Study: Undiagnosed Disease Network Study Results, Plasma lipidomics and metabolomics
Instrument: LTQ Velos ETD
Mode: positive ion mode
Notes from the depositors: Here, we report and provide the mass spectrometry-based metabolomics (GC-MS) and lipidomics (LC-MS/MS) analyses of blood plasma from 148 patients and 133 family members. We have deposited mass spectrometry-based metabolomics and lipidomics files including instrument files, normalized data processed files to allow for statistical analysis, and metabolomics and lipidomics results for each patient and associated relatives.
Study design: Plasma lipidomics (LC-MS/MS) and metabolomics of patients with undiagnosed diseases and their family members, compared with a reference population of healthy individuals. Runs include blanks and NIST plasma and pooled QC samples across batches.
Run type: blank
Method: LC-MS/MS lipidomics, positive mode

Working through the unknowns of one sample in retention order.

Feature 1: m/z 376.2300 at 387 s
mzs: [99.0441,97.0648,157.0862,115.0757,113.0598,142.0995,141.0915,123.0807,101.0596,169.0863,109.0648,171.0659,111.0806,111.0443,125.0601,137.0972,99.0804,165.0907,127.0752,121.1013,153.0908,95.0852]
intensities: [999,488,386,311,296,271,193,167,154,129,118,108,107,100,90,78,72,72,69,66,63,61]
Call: By mass alone: 157.0862 C8H13O3+, 115.0757 C6H11O2+, 113.0598 C6H9O2+, 99.0441 C5H7O2+, 97.0648 C6H9O+. Candidate ion formulas, none certain: C16H35NNaO7+, score 0.72. The first would be C16H35NO7 as [M+Na]+.

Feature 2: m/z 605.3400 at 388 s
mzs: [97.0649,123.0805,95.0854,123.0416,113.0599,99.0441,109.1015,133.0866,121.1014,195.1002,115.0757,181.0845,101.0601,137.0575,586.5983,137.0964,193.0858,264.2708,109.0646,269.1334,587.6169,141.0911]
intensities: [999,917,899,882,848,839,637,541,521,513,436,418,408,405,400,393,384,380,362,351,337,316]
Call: By mass alone: 123.0805 C8H11O+, 113.0599 C6H9O2+, 99.0441 C5H7O2+, 97.0649 C6H9O+, 95.0854 C7H11+.

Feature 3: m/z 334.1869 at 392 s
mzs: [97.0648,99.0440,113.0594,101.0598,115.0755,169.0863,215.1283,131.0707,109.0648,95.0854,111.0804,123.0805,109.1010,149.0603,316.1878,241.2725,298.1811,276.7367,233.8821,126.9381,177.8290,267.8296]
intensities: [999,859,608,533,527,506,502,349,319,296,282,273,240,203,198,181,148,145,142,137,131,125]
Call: C15H28NO7+; most likely C15H24O7 as [M+NH4]+. No structure assigned. A better scan would help confirm this. (p = 0.75)

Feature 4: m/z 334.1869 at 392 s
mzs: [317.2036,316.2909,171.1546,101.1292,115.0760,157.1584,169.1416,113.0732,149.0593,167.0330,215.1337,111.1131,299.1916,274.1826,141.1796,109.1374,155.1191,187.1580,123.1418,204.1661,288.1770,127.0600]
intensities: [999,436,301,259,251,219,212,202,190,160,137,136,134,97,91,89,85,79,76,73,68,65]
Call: Ion formula C15H28NO7+; adduct and structure open. A better scan would help confirm this.

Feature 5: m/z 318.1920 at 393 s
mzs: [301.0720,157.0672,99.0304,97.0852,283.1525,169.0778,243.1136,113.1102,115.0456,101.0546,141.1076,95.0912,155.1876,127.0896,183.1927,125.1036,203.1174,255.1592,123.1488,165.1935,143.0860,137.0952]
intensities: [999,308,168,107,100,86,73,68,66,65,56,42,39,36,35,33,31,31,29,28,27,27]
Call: Ion formula C15H28NO6+; adduct and structure open. A better scan would help confirm this. Much of the strong signal is not assigned to this ion.

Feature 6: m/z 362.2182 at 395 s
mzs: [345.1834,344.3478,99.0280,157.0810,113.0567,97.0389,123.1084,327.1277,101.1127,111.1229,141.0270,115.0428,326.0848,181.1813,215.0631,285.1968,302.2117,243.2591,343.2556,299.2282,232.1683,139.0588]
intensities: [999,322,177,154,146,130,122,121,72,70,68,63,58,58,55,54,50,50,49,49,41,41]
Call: Ion formula C17H32NO7+; adduct and structure open. A better scan would help confirm this. Much of the strong signal is not assigned to this ion.

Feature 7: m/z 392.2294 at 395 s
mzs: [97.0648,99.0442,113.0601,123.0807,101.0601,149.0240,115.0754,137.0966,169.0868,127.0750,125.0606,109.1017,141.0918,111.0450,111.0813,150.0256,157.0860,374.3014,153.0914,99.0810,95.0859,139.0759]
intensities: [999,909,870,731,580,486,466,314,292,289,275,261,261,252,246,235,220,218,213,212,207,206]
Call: Best ion formula, uncertain: C18H34NO8+. (p = 0.64)

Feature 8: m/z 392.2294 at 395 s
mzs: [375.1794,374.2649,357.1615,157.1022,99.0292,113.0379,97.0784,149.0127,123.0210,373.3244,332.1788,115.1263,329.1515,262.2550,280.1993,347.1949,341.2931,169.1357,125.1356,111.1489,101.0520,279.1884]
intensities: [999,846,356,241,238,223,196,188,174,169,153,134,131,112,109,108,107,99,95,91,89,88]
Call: By mass alone: 157.1022 C12H13+.

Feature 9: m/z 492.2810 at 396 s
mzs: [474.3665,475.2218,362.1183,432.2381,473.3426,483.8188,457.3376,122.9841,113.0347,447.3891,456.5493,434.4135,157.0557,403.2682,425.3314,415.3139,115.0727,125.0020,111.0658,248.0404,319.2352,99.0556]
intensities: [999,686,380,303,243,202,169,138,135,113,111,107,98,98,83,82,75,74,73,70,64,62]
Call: Ion formula C23H42NO10+; adduct and structure open. A better scan would help confirm this.

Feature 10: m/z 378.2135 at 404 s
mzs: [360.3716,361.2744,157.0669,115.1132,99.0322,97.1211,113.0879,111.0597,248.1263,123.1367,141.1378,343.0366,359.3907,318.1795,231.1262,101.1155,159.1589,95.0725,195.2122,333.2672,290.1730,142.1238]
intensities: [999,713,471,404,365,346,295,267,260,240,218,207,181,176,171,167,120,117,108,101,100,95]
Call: No confident match or formula.

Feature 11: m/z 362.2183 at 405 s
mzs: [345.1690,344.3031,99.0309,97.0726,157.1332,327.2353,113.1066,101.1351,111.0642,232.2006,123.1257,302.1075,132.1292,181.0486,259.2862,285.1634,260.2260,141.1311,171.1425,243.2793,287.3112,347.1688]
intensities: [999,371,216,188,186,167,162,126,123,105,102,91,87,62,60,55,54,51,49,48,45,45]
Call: Ion formula C17H32NO7+; adduct and structure open. A better scan would help confirm this.

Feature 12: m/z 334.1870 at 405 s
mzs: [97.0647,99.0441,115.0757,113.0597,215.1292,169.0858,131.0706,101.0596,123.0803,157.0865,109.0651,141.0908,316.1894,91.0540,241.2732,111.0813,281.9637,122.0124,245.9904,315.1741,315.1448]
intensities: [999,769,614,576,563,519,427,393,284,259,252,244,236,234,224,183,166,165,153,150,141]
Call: C15H28NO7+; most likely C15H24O7 as [M+NH4]+. No structure assigned. A better scan would help confirm this. (p = 0.71)

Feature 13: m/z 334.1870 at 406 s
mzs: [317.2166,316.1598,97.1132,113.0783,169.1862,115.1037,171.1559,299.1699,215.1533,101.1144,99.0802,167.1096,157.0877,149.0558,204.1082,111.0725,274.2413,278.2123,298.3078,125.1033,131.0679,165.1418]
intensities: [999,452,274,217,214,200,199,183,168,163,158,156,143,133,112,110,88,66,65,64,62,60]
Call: Best ion formula, uncertain: C15H28NO7+. A better scan would help confirm this.

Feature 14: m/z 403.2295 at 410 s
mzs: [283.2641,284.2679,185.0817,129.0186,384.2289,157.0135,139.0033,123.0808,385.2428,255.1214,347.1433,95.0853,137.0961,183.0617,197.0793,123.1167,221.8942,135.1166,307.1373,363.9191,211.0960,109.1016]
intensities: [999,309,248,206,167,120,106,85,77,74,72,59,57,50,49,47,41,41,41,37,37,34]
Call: By mass alone: 157.0135 C6H5O5+, 137.0961 C9H13O+, 129.0186 C5H5O4+, 123.0808 C8H11O+, 95.0853 C7H11+.

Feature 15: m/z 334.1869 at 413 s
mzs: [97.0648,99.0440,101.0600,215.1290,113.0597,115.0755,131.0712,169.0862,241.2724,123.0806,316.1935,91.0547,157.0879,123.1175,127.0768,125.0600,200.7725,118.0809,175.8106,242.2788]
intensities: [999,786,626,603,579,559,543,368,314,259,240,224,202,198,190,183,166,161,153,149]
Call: C15H28NO7+; most likely C15H24O7 as [M+NH4]+. No structure assigned. A better scan would help confirm this. (p = 0.74)

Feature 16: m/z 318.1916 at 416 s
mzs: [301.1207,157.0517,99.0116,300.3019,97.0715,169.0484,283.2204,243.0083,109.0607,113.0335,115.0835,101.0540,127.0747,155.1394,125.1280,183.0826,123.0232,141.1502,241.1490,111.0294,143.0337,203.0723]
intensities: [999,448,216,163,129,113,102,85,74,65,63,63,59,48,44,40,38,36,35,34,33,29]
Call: Ion formula C15H28NO6+; adduct and structure open. A better scan would help confirm this. Much of the strong signal is not assigned to this ion.

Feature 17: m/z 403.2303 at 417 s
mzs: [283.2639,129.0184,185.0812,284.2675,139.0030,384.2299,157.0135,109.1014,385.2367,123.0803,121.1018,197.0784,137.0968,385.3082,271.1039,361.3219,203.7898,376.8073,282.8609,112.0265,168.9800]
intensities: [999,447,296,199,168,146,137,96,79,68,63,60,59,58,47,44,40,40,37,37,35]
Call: By mass alone: 157.0135 C6H5O5+, 137.0968 C9H13O+, 121.1018 C9H13+, 109.1014 C8H13+.

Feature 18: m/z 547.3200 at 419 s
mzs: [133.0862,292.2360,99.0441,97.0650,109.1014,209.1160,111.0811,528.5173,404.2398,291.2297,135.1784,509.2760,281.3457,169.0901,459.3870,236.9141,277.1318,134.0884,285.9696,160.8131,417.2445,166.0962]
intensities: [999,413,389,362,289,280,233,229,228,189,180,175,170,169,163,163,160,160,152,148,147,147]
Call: By mass alone: 133.0862 C6H13O3+, 111.0811 C7H11O+, 109.1014 C8H13+, 99.0441 C5H7O2+, 97.0650 C6H9O+.

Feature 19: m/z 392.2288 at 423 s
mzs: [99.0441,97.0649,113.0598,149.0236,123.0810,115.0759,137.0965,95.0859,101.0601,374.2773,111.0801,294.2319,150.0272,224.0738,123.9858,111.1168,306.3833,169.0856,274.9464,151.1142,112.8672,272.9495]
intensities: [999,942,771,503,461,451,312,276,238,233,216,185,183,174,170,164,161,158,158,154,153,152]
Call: Best ion formula, uncertain: C18H34NO8+. A better scan would help confirm this. (p = 0.74)

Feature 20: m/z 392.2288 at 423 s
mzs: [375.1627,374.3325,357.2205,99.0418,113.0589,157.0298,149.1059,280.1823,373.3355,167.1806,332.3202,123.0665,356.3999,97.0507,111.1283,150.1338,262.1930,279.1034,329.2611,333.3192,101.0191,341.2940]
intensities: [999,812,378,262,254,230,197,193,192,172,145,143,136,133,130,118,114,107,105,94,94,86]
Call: Best ion formula, uncertain: C18H34NO8+. A better scan would help confirm this.

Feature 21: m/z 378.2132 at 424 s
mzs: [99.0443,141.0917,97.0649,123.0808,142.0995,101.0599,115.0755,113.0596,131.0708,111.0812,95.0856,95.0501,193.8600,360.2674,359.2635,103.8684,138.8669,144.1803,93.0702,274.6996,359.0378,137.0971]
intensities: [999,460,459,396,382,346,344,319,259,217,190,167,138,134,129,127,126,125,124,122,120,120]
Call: By mass alone: 141.0917 C8H13O2+, 123.0808 C8H11O+, 101.0599 C5H9O2+, 99.0443 C5H7O2+, 97.0649 C6H9O+. Candidate ion formulas, none certain: C17H32NO8+, score 0.74. The first would be C17H28O8 as [M+NH4]+.

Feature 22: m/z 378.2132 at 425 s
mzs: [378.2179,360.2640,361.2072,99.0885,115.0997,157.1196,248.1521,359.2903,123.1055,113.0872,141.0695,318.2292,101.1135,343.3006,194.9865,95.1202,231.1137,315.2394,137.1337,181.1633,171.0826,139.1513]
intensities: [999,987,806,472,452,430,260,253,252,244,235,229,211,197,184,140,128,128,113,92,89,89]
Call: By mass alone: 141.0695 C11H9+.
